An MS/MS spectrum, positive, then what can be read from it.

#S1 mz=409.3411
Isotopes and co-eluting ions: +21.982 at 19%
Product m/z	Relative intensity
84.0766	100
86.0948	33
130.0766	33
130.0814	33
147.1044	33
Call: A weak lead: FA 18:2 amide of lysine, C24H44N2O3, [M+H]+. Retention time: 3.2 min.

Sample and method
Organism: Homo sapiens
Acquired on: ABI Sciex 6600 TripleTOF
Genotype: circLARP2 knockout
Strain: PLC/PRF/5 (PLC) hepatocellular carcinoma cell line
Material: Cultured cells
Sample: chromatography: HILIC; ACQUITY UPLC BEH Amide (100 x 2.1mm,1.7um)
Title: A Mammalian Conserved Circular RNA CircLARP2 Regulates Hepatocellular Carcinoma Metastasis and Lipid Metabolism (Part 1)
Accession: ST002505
